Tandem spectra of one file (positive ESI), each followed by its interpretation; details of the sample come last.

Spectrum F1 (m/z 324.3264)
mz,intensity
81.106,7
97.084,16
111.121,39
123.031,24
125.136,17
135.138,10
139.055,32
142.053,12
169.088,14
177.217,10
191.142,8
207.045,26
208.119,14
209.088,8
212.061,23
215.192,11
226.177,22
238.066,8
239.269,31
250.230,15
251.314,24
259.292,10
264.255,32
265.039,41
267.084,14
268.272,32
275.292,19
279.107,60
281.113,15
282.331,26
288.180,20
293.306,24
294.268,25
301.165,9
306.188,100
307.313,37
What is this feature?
Ion formula probably C21H42NO+. This scan alone may not settle the call. Retention 35.6 min.

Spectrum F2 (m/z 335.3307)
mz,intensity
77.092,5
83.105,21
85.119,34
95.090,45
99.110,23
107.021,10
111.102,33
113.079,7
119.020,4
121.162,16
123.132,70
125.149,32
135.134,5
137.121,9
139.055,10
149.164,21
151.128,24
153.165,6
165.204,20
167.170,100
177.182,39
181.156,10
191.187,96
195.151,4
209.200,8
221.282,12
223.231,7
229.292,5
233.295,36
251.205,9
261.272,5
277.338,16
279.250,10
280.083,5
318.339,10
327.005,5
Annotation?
The ion is C23H43O+. This scan alone may not settle the call. Some main peaks are unassigned, so the spectrum may be mixed. Retention 35.9 min.

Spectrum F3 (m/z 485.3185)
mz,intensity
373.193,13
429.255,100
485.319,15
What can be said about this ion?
Ion formula probably C30H46O3P+. Class: Benzene and substituted derivatives. Retention 35.9 min.
Peak assignments: 485.319 = C30H46O3P+ (precursor); 429.255 = C26H38O3P+ (loss of C4H8); 373.193 = C22H30O3P+

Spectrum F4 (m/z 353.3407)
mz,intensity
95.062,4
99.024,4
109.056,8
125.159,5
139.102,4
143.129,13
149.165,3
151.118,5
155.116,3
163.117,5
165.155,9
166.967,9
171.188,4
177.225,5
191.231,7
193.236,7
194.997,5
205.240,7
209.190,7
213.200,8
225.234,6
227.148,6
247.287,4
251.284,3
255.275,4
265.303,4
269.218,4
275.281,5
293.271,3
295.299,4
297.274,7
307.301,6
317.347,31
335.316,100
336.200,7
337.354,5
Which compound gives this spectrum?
The ion is C23H45O2+. This scan alone may not settle the call. Some main peaks are unassigned, so the spectrum may be mixed. Retention 36.0 min.

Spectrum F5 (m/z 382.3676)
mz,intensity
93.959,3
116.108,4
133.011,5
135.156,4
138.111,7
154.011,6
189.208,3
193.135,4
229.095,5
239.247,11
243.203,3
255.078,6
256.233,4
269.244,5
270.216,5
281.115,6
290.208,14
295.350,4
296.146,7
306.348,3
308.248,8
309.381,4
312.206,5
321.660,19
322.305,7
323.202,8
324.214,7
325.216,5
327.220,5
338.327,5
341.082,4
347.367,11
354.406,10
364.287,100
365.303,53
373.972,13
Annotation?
Ion formula probably C24H48NO2+. This scan alone may not settle the call. Some main peaks are unassigned, so the spectrum may be mixed. Retention 36.1 min.

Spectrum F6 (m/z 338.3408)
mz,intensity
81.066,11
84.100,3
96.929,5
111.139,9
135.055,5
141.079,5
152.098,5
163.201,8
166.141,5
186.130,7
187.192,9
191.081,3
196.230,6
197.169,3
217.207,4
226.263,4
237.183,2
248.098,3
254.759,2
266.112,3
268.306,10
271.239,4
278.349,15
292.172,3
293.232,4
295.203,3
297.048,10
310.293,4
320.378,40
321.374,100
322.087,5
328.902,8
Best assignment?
Ion formula probably C22H44NO+. This scan alone may not settle the call. Retention 36.1 min.

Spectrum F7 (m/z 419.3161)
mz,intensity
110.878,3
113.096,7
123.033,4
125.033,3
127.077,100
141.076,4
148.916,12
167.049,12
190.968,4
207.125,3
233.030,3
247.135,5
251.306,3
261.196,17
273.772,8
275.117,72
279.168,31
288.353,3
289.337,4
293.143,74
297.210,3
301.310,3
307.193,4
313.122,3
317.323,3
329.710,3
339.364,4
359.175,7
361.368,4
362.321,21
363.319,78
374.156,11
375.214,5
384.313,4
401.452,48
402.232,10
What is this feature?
Ion formula probably C26H43O4+. This scan alone may not settle the call. Some main peaks are unassigned, so the spectrum may be mixed. Retention 36.2 min.

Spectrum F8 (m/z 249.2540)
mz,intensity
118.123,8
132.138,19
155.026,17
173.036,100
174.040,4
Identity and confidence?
By mass alone: 132.138 C7H18NO+, 118.123 C6H16NO+. Retention 36.2 min.

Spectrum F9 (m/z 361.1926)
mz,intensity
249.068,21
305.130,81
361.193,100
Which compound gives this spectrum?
Ion formula probably C21H30O3P+. Class: Benzene and substituted derivatives. Retention 36.3 min.
Possible structures for C21H29O3P [M+H]+ (probability): CC(C)(C)c1ccc(OP(C)(=O)Oc2ccc(C(C)(C)C)cc2)cc1 12%; CC(C)(C)c1ccccc1OP(C)(=O)Oc1ccccc1C(C)(C)C (in silico) 3%; other 85%
Peak assignments: 361.193 = C21H30O3P+ (precursor); 305.130 = C17H22O3P+ (loss of C4H8); 249.068 = C13H14O3P+

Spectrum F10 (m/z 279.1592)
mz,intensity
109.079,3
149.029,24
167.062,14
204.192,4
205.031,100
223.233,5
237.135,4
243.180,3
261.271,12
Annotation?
The ion is C16H23O4+. This scan alone may not settle the call. Some main peaks are unassigned, so the spectrum may be mixed. Retention 36.6 min.

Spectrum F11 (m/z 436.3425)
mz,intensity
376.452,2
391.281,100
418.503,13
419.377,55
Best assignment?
Ion formula probably C26H46NO4+. This ion alone may not settle the call. Retention 36.8 min.

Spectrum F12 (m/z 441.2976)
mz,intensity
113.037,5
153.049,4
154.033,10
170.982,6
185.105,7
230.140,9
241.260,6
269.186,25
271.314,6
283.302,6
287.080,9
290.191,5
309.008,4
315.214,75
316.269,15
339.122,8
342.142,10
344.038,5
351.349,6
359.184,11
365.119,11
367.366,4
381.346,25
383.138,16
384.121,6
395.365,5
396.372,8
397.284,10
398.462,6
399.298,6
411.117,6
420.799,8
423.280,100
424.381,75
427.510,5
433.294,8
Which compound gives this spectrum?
Ion formula probably C26H42NaO4+. This ion alone may not settle the call. Retention 36.9 min.

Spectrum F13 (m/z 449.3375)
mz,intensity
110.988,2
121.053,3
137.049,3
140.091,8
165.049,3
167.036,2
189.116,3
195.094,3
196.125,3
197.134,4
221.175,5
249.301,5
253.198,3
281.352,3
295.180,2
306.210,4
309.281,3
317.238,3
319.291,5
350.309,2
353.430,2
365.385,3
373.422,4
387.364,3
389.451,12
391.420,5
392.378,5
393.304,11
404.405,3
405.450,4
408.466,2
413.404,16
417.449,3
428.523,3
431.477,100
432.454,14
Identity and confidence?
Ion formula probably C26H45N2O4+. This scan alone may not settle the call. Some main peaks are unassigned, so the spectrum may be mixed. Retention 37.1 min.

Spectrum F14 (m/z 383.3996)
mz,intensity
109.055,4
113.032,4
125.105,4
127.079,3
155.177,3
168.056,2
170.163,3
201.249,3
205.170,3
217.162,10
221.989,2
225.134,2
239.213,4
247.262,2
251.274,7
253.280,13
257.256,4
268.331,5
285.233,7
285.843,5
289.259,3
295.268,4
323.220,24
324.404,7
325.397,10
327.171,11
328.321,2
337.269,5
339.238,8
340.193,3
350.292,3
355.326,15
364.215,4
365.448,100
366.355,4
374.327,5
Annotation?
The ion is C24H51N2O+. This scan alone may not settle the call. Some main peaks are unassigned, so the spectrum may be mixed. Retention 37.2 min.

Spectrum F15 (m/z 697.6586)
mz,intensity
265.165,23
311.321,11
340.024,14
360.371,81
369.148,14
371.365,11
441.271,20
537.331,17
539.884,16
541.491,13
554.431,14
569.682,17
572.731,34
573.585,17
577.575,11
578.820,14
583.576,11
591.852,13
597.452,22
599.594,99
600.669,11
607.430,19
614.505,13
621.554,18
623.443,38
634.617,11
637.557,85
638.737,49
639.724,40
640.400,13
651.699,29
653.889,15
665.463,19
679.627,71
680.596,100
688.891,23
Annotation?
Reads as inorganic or metal-containing ion. Retention 37.2 min.

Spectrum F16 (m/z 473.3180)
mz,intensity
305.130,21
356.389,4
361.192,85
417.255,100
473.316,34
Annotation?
Ion C29H46O3P+, likely [M+H]+ of C29H45O3P; structure open. Class: Benzene and substituted derivatives. Retention 37.3 min.
Possible structures for C29H45O3P [M+H]+ (probability): CC(C)(C)c1ccc(OP(C)(=O)Oc2ccc(C(C)(C)C)cc2C(C)(C)C)c(C(C)(C)C)c1 30%; bis(2,4-ditert-butylphenyl) methyl phosphite, COP(Oc1ccc(C(C)(C)C)cc1C(C)(C)C)Oc1ccc(C(C)(C)C)cc1C(C)(C)C 11%; Cc1cc(C(C)(C)C)c(OP(O)Oc2ccc(C(C)(C)C)cc2C(C)(C)C)c(C(C)(C)C)c1 4%; Cc1cc(C(C)(C)C)cc(C(C)(C)C)c1OP(O)Oc1ccc(C(C)(C)C)cc1C(C)(C)C 3%; other 52%
Peak assignments: 473.316 = C29H46O3P+ (precursor); 417.255 = C25H38O3P+ (loss of C4H8); 361.192 = C21H30O3P+; 305.130 = C17H22O3P+

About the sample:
Species: Homo sapiens
Instrument: LTQ Orbitrap Velos
Study design: Primary human lung fibroblasts were infected with recombinant MERS coronavirus (icMERS-CoV) or mock-infected, and cells were collected over a 0 to 48 h time course for lipidomics. The design compares infected with time-matched mock cells, with five replicates per condition.
Sample: method: lipidomics LC-MS/MS, positive mode, HSS T3, LTQ Orbitrap Velos; time: 48 h; treatment: mock infection (no virus); material: primary lung fibroblasts
Data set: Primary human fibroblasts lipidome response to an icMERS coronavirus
